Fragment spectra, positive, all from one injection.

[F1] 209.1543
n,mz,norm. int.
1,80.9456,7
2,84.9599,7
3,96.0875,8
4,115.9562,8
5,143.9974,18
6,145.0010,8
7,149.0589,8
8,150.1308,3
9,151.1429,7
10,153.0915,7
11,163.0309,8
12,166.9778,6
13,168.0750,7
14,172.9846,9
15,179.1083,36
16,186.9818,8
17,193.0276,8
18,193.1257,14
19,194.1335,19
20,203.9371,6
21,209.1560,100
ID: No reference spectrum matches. Formula: undetermined. Neutral losses: C4H8 to 153.0915. Observed at 369 s.

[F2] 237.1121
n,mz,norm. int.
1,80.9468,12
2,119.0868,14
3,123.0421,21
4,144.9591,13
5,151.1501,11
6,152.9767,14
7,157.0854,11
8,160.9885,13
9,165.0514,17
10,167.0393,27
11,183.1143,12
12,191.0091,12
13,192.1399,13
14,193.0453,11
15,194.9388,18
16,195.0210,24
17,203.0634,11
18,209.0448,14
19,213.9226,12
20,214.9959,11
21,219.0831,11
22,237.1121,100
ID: Composition C13H17O4+; not identified further. This scan alone may not settle the call. Some main peaks are unassigned, so the spectrum may be mixed. Observed at 225 s.

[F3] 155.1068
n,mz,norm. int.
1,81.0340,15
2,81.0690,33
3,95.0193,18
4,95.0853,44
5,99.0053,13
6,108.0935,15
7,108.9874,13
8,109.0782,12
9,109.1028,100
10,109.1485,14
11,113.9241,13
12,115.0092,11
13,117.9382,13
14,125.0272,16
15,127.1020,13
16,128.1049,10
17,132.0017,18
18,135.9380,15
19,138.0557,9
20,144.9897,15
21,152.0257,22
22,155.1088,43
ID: Composition C9H15O2+; not identified further. Observed at 41 s.

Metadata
Species: Homo sapiens
Acquired on: maXis 4G
Study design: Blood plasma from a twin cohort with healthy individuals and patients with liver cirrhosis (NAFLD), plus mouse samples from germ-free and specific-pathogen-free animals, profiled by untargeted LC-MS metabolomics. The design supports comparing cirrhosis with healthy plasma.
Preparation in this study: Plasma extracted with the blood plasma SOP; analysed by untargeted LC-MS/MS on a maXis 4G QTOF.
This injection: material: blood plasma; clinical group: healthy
Project: Nobel twin study blood plasma
